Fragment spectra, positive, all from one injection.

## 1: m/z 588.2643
[97.029]=3
[177.054]=69 "C10H9O3+"
[191.070]=15 "C11H11O3+"
[231.064]=11 "C13H11O4+"
[291.085]=51 "C15H15O6+"
[305.102]=7 "C16H17O6+"
[309.096]=100 "C15H17O7+"
[323.112]=23 "C16H19O7+"
Annotation: Best ion formula, uncertain: C27H42NO13+. Estimated probability 0.71. tR 8.1 min.

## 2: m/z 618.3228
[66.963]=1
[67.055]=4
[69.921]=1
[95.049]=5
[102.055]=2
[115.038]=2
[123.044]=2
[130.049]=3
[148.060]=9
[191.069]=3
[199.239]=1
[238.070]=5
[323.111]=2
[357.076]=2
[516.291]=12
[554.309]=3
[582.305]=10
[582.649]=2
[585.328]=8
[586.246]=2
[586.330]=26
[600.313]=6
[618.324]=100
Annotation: Neutral losses: H2O to 600.313. Fragments with one fitting formula: 148.060 C5H10NO4+, 130.049 C5H8NO3+, 123.044 C7H7O2+, 115.038 C5H7O3+, 102.055 C4H8NO2+, 95.049 C6H7O+, 67.055 C5H7+. tR 8.1 min.

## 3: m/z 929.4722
[67.054]=9 "C5H7+"
[67.885]=13
[85.029]=7 "C4H5O2+"
[95.049]=14 "C6H7O+"
[129.055]=4 "C6H9O3+"
[155.085]=5 "C12H11+"
[157.101]=3
[159.116]=3
[237.163]=3
[251.178]=17 "C19H23+"
[253.194]=15 "C19H25+"
[269.189]=30 "C19H25O+"
[287.200]=10 "C19H27O2+"
[311.235]=4
[387.263]=5
[405.277]=17 "C28H37O2+"
[423.287]=50
[441.299]=50 "C28H41O4+"
[459.309]=100 "C28H43O5+"
[621.360]=17
Annotation: Best ion formula, uncertain: C46H73O19+. Estimated probability 0.88. tR 8.1 min.
Structure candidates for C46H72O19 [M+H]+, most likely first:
  COC1OC2(C)C(C=C(C)C)C(O)OC3CC4C5CC=C6CC(OC7OC(CO)C(O)C(O)C7OC7OC(CO)C(O)C(O)C7OC7OC(C)C(O)C(O)C7O)CCC6(C)C5CCC14C32: 0.14
  none of these: 0.86

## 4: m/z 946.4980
[67.054]=7 "C5H7+"
[85.029]=7 "C4H5O2+"
[95.049]=14 "C6H7O+"
[132.035]=5
[196.208]=6
[251.180]=13 "C19H23+"
[253.194]=7 "C19H25+"
[269.189]=34 "C19H25O+"
[287.199]=10
[359.276]=5
[405.277]=18 "C28H37O2+"
[423.288]=38 "C28H39O3+"
[441.300]=43 "C28H41O4+"
[459.310]=100 "C28H43O5+"
[480.925]=6
[621.358]=23
[667.183]=5
[767.422]=7 "C40H63O14+"
[886.392]=6
Annotation: Best ion formula, uncertain: C46H76NO19+. Estimated probability 0.80. tR 8.2 min.

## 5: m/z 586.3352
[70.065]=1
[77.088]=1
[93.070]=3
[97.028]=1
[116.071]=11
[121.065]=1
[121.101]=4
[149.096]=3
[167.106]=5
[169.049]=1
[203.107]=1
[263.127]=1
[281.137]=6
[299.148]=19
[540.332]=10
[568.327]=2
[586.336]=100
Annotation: Ranked ion formulas (unconfirmed): C33H48NO8+, score 0.72. Assuming C33H48NO8+: main product ions: 568.327 C33H46NO7+, 540.332 C32H46NO6+, 299.148 C15H23O6+, 263.127 C15H19O4+, 203.107 C13H15O2+, 169.049 C8H9O4+, 167.106 C10H15O2+, 149.096 C10H13O+, 121.101 C9H13+, 121.065 C8H9O+, 116.071 C5H10NO2+, 97.028 C5H5O2+, 93.070 C7H9+, 70.065 C4H8N+. tR 8.2 min.

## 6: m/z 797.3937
[67.055]=10 "C5H7+"
[85.028]=5 "C4H5O2+"
[95.049]=17 "C6H7O+"
[129.054]=4
[175.111]=5 "C12H15O+"
[281.153]=10 "C19H21O2+"
[299.163]=13 "C19H23O3+"
[309.116]=3
[313.215]=4
[317.174]=20 "C19H25O4+"
[359.220]=4
[489.283]=100 "C28H41O7+"
Annotation: Best ion formula, uncertain: C40H61O16+. Estimated probability 0.83. tR 8.3 min.

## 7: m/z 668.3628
[67.055]=9 "C5H7+"
[95.049]=11 "C6H7O+"
[175.111]=3
[281.152]=7
[299.163]=9 "C19H23O3+"
[317.174]=20 "C19H25O4+"
[359.221]=4
[489.283]=100 "C28H41O7+"
Annotation: Likely formula C34H50O12 ([M+NH4]+, ion C34H54NO12+). Estimated probability 0.74. tR 8.3 min.

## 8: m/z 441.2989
[67.055]=45 "C5H7+"
[67.930]=21
[81.070]=8 "C6H9+"
[95.049]=44 "C6H7O+"
[95.085]=8 "C7H11+"
[107.086]=16 "C8H11+"
[121.102]=7 "C9H13+"
[123.044]=15 "C7H7O2+"
[133.101]=8 "C10H13+"
[135.117]=6 "C10H15+"
[145.101]=9 "C11H13+"
[147.117]=6 "C11H15+"
[155.085]=17 "C12H11+"
[157.101]=19 "C12H13+"
[159.116]=16 "C12H15+"
[161.132]=12 "C12H17+"
[171.115]=8
[177.127]=7 "C12H17O+"
[183.117]=11 "C14H15+"
[185.132]=9 "C14H17+"
[197.132]=6 "C15H17+"
[199.148]=9 "C15H19+"
[201.127]=6 "C14H17O+"
[209.132]=11 "C16H17+"
[213.163]=7 "C16H21+"
[225.163]=7 "C17H21+"
[237.163]=6 "C18H21+"
[251.179]=34 "C19H23+"
[253.195]=41 "C19H25+"
[269.189]=68 "C19H25O+"
[271.205]=19 "C19H27O+"
[293.225]=10
[311.236]=9
[405.277]=47
[423.288]=100 "C28H39O3+"
[441.299]=83 "C28H41O4+ (precursor)"
Annotation: Likely formula C28H40O4 ([M+H]+, ion C28H41O4+). Class: Steroids and steroid derivatives. Estimated probability 0.77. tR 8.5 min.
Structure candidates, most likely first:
  CC1=C(CO)C(=O)OC(C(C)C2CCC3C4CC=C5CCCC(=O)C5(C)C4CCC23C)C1 as [M+H]+ (in silico): 0.08
  Sominone, CC1=C(CO)C(=O)OC(C(C)C2CCC3C4CC=C5CC(O)CC(O)C5(C)C4CCC23C)C1 as [M+H-H2O]+: 0.07
  none of these: 0.85

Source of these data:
Organism: Solanum caavurana
MS platform: Q Exactive Plus
Preparation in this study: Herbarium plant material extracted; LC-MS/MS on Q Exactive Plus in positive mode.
Method: positive mode, Q Exactive Plus
Material: herbarium plant specimen
Dataset: RFA Herbarium Solanum samples 2018
